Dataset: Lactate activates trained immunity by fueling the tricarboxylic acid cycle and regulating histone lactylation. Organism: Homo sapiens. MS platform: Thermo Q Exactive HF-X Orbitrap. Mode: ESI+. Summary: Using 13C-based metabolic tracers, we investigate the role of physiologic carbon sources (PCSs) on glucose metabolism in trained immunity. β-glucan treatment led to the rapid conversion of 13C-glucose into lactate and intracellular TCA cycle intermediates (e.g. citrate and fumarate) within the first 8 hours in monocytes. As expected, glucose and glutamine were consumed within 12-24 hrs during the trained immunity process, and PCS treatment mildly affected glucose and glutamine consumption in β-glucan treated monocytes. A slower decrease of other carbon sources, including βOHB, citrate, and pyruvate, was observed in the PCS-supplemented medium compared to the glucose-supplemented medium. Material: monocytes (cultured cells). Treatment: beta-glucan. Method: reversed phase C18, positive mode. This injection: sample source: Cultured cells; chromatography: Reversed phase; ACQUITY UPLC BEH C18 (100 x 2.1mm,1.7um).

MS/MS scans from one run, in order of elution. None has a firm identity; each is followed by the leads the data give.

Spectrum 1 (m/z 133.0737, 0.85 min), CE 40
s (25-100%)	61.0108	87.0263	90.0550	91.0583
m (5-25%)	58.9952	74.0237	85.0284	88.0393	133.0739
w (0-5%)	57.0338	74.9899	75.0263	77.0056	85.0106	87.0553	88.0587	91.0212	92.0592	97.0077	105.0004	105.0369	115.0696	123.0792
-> Formula: undetermined. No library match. The spectrum may be mixed.

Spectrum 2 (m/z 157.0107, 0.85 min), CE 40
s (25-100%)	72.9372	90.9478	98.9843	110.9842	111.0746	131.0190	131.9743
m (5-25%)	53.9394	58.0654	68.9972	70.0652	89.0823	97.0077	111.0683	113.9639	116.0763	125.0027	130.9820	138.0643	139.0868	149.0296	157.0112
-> Formula: undetermined. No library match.

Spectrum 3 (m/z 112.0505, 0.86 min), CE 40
s (25-100%)	95.0240 [C4H3N2O+ loss of NH3]	112.0506 [precursor]
m (5-25%)	69.0448 [C3H5N2+ loss of HNCO]	70.0288 [C3H4NO+ loss of CH2N2]	96.0080
w (0-5%)	67.0293	68.0132	70.9419	71.9293	88.9524	94.0401 [C4H4N3+ loss of H2O]
-> Likely Cytosine, N=c1ccnc(O)[nH]1 (C4H5N3O, [M+H]+). Likely class: Diazines. Confidence 0.73.
Candidates for C4H5N3O [M+H]+, with the chance of each: Cytosine, N=c1ccnc(O)[nH]1, p=0.73 | Isocytosine, Nc1nc(=O)cc[nH]1, p=0.04 | other, p=0.23

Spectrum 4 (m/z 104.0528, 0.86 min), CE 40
s (25-100%)	60.0810 [C3H10N+ loss of CS]
m (5-25%)	56.0497 [C3H6N+ loss of CH4S]	58.0653 [C3H8N+ loss of CH2S]	61.0109 [C2H5S+ loss of C2H5N]
w (0-5%)	59.0732	87.0441
-> Best ion formula, uncertain: C4H10NS+. May be an in-source fragment. Confidence 0.87. The spectrum may be mixed.

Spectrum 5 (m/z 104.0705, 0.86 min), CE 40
s (25-100%)	60.0810 [C3H10N+ loss of CO2]
m (5-25%)	56.0497 [C3H6N+ loss of CH4O2]	58.0654 [C3H8N+ loss of CH2O2]	61.0109
w (0-5%)	59.0731	87.0441 [C4H7O2+ loss of NH3]
-> [M+H]+ of C4H9NO2; best candidate, uncertain: gamma-Aminobutyric acid, NCCCC(=O)O. Likely class: Carboxylic acids and derivatives. Confidence 0.59. The spectrum may be mixed.
Candidates for C4H9NO2 [M+H]+, with the chance of each: gamma-Aminobutyric acid, NCCCC(=O)O, p=0.59 | other, p=0.41

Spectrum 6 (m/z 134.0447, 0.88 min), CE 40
s (25-100%)	74.0237 [C2H4NO2+ loss of C2H4O2]	88.0393 [C3H6NO2+ loss of CH2O2]	92.0591
m (5-25%)	61.0109	72.9372	88.0297	90.9477	125.9610
w (0-5%)	55.9347	62.0141	71.9294	87.0263	89.0221	91.0584	92.9003	102.0914	107.9505	108.9583	116.0343
-> [M+H]+ of C4H7NO4; best candidate, uncertain: Aspartic acid, NC(CC(=O)O)C(=O)O. The call may need more than this one scan. Confidence 0.68.
Candidates for C4H7NO4 [M+H]+, with the chance of each: Aspartic acid, NC(CC(=O)O)C(=O)O, p=0.68 | other, p=0.32

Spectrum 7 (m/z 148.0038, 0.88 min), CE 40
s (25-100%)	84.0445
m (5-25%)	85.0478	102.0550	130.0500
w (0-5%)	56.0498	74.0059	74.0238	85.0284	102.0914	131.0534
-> The ion is C2H7NNaO3S+. This ion alone may not settle the call. Much of the strong signal is not assigned to this ion. The spectrum may be mixed.

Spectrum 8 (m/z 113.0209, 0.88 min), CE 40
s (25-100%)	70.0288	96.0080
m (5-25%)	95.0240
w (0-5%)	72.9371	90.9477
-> Best ion formula, uncertain: C3H6NaO3+. The spectrum may be mixed.

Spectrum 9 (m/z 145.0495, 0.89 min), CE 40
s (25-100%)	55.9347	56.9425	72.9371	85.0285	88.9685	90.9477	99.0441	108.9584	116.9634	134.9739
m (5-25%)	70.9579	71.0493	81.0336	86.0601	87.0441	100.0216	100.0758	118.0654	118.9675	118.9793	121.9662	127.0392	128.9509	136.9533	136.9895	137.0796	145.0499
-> The ion is C6H9O4+. Much of the strong signal is not assigned to this ion.

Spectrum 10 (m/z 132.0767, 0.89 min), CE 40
s (25-100%)	90.0550 [C3H8NO2+ loss of CH2N2]	132.0768 [precursor]
m (5-25%)	87.0553 [C3H7N2O+ loss of CH3NO]
w (0-5%)	114.0664
-> Likely Creatine, CN(CC(=O)O)C(=N)N (C4H9N3O2, [M+H]+). Likely class: Carboxylic acids and derivatives. Confidence 0.86.
Candidates for C4H9N3O2 [M+H]+, with the chance of each: Creatine, CN(CC(=O)O)C(=N)N, p=0.86 | other, p=0.14

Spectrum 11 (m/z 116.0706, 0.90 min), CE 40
s (25-100%)	70.0652 [C4H8N+ pyrrolinium (proline/pyrrolidine immonium)]
m (5-25%)	72.9372	116.0707 [precursor]
w (0-5%)	74.0237	90.9477
-> Likely Proline, O=C(O)C1CCCN1 (C5H9NO2, [M+H]+). Likely class: Carboxylic acids and derivatives. Confidence 0.79.
Candidates for C5H9NO2 [M+H]+, with the chance of each: Proline, O=C(O)C1CCCN1, p=0.79 | other, p=0.21

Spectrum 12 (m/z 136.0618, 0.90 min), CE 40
s (25-100%)	94.0400 [C4H4N3+ loss of CH2N2]	110.0350	119.0353 [C5H3N4+ loss of NH3]	136.0620 [precursor]
m (5-25%)	55.0293 [C2H3N2+ loss of C3H3N3]	82.0400 [C3H4N3+ loss of C2H2N2]	91.0543	112.0506	128.0455
w (0-5%)	67.0292	81.0084	92.0243	108.0193
-> The ion is C5H6N5+. Confidence 1.00.

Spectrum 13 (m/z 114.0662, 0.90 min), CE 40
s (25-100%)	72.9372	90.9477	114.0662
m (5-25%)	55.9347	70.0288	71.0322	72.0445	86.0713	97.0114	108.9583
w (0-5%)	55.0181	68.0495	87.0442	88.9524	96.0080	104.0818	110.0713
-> The ion is C4H8N3O+. A better scan would help confirm this.

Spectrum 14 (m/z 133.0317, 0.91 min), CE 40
s (25-100%)	61.0108 [C2H5S+ loss of C3H4O2]	87.0263 [C4H7S+ loss of CH2O2]	90.0550	91.0583	133.0319 [precursor]
m (5-25%)	58.9953 [C2H3S+ loss of C3H6O2]	74.0237	77.0056 [C2H5OS+ loss of C3H4O]	85.0107 [C4H5S+ loss of CH4O2]	85.0284 [C4H5O2+ loss of CH4S]	91.0521	105.0006 [C3H5O2S+ loss of C2H4]
w (0-5%)	53.0389	57.0338 [C3H5O+ loss of C2H4OS]	72.0030	72.9371	74.9899	75.0263	87.0553	88.0394	88.0587	91.0212	97.0076	105.0369	115.0695
-> [M+H]+ of C5H8O2S; best candidate, uncertain: 3-methylsulfanyloxolan-2-one, CSC1CCOC1=O. Confidence 0.53. The spectrum may be mixed.
Candidates for C5H8O2S [M+H]+, with the chance of each: 3-methylsulfanyloxolan-2-one, CSC1CCOC1=O, p=0.53 | other, p=0.47

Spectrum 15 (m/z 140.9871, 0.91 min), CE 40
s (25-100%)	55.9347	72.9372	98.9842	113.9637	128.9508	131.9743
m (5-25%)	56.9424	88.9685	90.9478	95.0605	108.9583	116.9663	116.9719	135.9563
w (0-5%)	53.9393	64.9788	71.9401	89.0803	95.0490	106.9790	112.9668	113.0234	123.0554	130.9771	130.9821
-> Reads as inorganic or metal-containing ion. Confidence 0.80.

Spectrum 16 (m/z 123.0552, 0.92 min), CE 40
s (25-100%)	80.0495 [C5H6N+ loss of HNCO]	123.0553 [precursor]
m (5-25%)	96.0444 [C5H6NO+ loss of HCN]
w (0-5%)	78.0339	106.0288 [C6H4NO+ loss of NH3]
-> Likely Nicotinamide, NC(=O)c1cccnc1 (C6H6N2O, [M+H]+). Likely class: Pyridines and derivatives. Confidence 0.89.
Candidates for C6H6N2O [M+H]+, with the chance of each: Nicotinamide, NC(=O)c1cccnc1, p=0.89 | other, p=0.11
